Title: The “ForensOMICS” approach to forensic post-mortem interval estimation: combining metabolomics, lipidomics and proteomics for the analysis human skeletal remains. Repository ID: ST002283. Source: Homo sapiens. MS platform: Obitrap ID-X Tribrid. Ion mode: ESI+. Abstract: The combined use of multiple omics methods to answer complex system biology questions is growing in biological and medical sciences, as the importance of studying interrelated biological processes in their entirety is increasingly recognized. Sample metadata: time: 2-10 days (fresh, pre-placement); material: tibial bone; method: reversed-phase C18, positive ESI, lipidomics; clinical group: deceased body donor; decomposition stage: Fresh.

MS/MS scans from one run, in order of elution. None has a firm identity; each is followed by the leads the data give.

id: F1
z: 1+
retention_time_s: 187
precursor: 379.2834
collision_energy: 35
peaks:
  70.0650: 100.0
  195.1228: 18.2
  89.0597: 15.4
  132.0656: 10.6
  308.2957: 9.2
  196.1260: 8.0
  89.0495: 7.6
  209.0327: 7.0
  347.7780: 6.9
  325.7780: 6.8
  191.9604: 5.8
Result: Fragments with one fitting formula: 132.0656 C5H10NO3+, 89.0597 C4H9O2+, 70.0650 C4H8N+. Often a marker: 89.0597 (polyethylene glycol unit), 70.0650 (proline immonium); isomers are possible.

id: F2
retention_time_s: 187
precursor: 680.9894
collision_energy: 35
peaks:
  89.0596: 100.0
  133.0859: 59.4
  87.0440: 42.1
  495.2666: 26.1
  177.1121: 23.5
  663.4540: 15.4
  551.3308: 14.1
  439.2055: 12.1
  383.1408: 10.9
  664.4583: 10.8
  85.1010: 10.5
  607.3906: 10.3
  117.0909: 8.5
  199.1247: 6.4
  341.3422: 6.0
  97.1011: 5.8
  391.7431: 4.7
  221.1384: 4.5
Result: Fragments with one fitting formula: 117.0909 C6H13O2+, 97.1011 C7H13+, 89.0596 C4H9O2+, 87.0440 C4H7O2+, 85.1010 C6H13+. Often a marker: 89.0596 (polyethylene glycol unit); isomers are possible. The spectrum may be mixed.

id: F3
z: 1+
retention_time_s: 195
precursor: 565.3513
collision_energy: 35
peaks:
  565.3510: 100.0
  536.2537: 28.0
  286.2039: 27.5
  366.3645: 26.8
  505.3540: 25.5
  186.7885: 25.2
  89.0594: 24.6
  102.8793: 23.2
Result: Ion formula C30H54KO7+; adduct and structure open. Another ion of the same compound would help confirm this.

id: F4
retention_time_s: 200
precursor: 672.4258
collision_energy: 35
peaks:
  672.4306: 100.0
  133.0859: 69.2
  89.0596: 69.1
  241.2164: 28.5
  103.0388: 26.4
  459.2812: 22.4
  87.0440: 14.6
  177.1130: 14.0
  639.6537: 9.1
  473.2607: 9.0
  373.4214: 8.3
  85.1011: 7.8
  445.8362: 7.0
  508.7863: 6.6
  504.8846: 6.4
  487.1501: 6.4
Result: Fragments with one fitting formula: 103.0388 C4H7O3+, 89.0596 C4H9O2+, 87.0440 C4H7O2+, 85.1011 C6H13+. Often a marker: 89.0596 (polyethylene glycol unit); isomers are possible.

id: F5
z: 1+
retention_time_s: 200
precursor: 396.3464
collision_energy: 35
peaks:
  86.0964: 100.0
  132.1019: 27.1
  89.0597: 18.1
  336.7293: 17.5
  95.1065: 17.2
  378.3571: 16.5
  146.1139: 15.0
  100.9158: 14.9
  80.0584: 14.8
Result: Ion formula C24H46NO3+; adduct and structure open. A better scan would help confirm this. Estimated probability 0.93.
Peak assignments: 86.0964 C5H12N+; 132.1019 C6H14NO2+

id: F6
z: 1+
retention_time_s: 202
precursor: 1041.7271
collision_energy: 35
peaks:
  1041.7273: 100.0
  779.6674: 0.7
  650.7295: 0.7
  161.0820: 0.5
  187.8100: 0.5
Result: Best ion formula, uncertain: C52H106NaO18+. Another ion of the same compound would help confirm this.

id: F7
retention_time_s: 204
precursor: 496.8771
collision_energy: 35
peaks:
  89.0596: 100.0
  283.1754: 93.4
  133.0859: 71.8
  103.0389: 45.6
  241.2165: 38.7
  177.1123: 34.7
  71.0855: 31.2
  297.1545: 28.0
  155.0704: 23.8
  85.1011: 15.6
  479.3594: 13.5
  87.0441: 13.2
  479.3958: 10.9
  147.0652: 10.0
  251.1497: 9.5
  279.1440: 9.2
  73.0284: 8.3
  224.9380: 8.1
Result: Fragments with one fitting formula: 155.0704 C8H11O3+, 147.0652 C6H11O4+, 103.0389 C4H7O3+, 89.0596 C4H9O2+, 87.0441 C4H7O2+, 85.1011 C6H13+, 73.0284 C3H5O2+, 71.0855 C5H11+. Often a marker: 89.0596 (polyethylene glycol unit); isomers are possible. The spectrum may be mixed.

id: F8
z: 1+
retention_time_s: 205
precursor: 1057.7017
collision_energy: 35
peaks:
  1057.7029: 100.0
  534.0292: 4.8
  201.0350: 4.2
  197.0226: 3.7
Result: Best ion formula, uncertain: C52H106KO18+. Another ion of the same compound would help confirm this.

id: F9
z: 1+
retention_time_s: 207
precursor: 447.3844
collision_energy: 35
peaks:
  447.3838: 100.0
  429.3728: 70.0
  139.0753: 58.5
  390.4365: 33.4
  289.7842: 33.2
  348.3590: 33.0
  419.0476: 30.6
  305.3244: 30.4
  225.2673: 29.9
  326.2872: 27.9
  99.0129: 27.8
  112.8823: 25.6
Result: Best ion formula, uncertain: C29H51O3+.

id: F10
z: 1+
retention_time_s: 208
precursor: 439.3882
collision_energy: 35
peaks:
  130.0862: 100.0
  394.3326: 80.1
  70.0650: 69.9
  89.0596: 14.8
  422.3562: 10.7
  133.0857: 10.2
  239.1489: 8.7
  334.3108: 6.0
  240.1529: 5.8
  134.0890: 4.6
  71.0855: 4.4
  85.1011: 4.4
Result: Fragments with one fitting formula: 130.0862 C6H12NO2+, 89.0596 C4H9O2+, 70.0650 C4H8N+. Often a marker: 70.0650 (proline immonium); isomers are possible.

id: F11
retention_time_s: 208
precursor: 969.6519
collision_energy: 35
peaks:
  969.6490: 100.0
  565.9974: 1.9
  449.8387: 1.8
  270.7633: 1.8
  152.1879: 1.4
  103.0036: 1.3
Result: Best ion formula, uncertain: C48H98KO16+. Another ion of the same compound would help confirm this.

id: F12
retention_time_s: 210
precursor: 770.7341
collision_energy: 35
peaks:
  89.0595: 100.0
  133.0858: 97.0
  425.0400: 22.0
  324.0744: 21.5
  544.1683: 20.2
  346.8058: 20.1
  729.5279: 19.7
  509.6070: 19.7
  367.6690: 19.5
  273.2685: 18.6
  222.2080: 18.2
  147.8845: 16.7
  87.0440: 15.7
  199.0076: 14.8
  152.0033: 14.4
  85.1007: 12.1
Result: Fragments with one fitting formula: 89.0595 C4H9O2+, 87.0440 C4H7O2+, 85.1007 C6H13+. Often a marker: 89.0595 (polyethylene glycol unit); isomers are possible.

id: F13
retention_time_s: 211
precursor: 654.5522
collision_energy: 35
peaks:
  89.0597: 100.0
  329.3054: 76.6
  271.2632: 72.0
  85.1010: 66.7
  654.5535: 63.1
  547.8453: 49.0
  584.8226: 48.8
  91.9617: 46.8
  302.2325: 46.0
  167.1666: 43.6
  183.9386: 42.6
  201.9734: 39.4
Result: Best ion formula, uncertain: C35H76NO9+. This spectrum alone may not be enough to confirm it. Estimated probability 0.78.
Peak assignments: 85.1010 C6H13+; 271.2632 C17H35O2+; 302.2325 C16H32NO4+; 329.3054 C20H41O3+; 654.5535 C35H76NO9+ (precursor)

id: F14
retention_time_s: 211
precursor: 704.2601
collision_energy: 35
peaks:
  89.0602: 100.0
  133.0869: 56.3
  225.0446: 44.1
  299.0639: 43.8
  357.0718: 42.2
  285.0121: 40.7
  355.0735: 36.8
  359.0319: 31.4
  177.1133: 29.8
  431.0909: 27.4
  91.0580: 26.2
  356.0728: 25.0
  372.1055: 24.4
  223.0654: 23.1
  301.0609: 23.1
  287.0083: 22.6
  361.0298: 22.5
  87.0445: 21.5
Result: Fragments with one fitting formula: 89.0602 C4H9O2+, 87.0445 C4H7O2+. Often a marker: 89.0602 (polyethylene glycol unit); isomers are possible.

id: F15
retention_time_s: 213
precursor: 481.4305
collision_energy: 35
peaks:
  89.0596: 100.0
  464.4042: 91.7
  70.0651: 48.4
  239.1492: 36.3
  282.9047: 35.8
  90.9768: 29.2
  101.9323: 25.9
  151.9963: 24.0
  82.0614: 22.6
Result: Losses from the precursor: NH3 to 464.4042. Fragments with one fitting formula: 89.0596 C4H9O2+, 70.0651 C4H8N+. Often a marker: 89.0596 (polyethylene glycol unit), 70.0651 (proline immonium); isomers are possible. The spectrum may be mixed.

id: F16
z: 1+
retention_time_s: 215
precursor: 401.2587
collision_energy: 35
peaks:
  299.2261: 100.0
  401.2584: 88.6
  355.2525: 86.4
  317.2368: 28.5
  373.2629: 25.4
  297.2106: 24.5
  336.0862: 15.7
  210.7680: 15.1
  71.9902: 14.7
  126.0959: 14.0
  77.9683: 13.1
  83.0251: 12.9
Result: Candidate ion formulas, none certain: C19H37N4O3S+, score 0.69. Top candidate: [M+H]+ of C19H36N4O3S. Under C19H37N4O3S+: peaks explained: 373.2629 C18H37N4O2S+, 355.2525 C18H35N4OS+, 317.2368 C15H33N4OS+, 299.2261 C15H31N4S+, 297.2106 C15H29N4S+, 71.9902 C2H2NS+. Losses from the precursor: CO to 373.2629, CH2O2 to 355.2525.

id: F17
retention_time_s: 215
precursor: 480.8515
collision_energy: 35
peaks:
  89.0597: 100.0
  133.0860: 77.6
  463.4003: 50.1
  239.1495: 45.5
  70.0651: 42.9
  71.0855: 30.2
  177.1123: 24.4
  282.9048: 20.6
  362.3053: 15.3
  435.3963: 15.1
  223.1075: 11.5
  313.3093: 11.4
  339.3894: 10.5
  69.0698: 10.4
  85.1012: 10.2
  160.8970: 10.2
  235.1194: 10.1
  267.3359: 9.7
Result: Fragments with one fitting formula: 89.0597 C4H9O2+, 85.1012 C6H13+, 71.0855 C5H11+, 70.0651 C4H8N+, 69.0698 C5H9+. Often a marker: 89.0597 (polyethylene glycol unit), 70.0651 (proline immonium); isomers are possible. The spectrum may be mixed.

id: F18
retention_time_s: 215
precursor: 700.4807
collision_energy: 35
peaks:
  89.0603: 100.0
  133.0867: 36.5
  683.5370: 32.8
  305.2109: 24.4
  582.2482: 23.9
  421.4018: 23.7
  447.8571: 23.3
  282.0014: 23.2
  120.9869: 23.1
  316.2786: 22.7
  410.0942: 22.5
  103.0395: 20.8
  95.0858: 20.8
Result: Fragments with one fitting formula: 103.0395 C4H7O3+, 95.0858 C7H11+, 89.0603 C4H9O2+. Often a marker: 89.0603 (polyethylene glycol unit); isomers are possible.

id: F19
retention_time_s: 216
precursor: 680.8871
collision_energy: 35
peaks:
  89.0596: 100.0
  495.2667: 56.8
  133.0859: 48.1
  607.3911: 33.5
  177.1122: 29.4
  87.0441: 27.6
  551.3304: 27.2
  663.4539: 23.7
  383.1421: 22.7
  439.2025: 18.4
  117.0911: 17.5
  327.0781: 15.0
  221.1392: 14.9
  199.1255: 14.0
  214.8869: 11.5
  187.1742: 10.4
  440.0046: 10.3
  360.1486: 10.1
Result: Fragments with one fitting formula: 117.0911 C6H13O2+, 89.0596 C4H9O2+, 87.0441 C4H7O2+. Often a marker: 89.0596 (polyethylene glycol unit); isomers are possible.

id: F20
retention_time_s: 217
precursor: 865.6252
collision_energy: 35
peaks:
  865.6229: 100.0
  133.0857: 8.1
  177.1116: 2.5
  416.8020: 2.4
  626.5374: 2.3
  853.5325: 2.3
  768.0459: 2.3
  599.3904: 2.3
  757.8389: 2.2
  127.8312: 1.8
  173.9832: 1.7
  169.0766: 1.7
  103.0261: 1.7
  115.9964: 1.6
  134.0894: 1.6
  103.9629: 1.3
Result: Best ion formula, uncertain: C44H90NaO14+. Another ion of the same compound would help confirm this.

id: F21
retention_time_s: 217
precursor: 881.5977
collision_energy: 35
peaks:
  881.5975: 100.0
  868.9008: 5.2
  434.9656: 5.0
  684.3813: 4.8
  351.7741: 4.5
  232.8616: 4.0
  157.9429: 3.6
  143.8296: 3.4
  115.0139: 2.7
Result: Best ion formula, uncertain: C44H90KO14+. Another ion of the same compound would help confirm this.

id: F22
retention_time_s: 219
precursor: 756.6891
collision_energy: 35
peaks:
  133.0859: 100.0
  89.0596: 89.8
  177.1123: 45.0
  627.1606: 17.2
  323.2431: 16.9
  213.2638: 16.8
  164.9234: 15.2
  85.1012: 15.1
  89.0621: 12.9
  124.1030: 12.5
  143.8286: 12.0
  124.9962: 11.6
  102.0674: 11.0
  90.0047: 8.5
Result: Fragments with one fitting formula: 89.0596 C4H9O2+, 85.1012 C6H13+. Often a marker: 89.0596 (polyethylene glycol unit); isomers are possible. The spectrum may be mixed.

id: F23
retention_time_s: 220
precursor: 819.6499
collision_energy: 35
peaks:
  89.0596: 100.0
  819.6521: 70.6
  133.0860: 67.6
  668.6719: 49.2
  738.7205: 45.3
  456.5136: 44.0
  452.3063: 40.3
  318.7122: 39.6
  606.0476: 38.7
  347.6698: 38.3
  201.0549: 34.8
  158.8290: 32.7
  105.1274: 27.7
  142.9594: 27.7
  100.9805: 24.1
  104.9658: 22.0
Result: Fragments with one fitting formula: 89.0596 C4H9O2+. Often a marker: 89.0596 (polyethylene glycol unit); isomers are possible.

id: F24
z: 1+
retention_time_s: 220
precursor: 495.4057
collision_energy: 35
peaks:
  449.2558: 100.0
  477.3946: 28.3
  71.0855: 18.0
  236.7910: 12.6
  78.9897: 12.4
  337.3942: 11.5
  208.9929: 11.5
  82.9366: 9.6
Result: Fragments with one fitting formula: 71.0855 C5H11+. The spectrum may be mixed.

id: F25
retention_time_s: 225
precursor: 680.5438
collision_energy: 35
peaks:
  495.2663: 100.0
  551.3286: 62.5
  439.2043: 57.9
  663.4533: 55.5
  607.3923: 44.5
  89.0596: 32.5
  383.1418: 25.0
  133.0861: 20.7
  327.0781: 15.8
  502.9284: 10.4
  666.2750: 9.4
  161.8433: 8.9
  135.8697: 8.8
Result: Fragments with one fitting formula: 89.0596 C4H9O2+. Often a marker: 89.0596 (polyethylene glycol unit); isomers are possible.
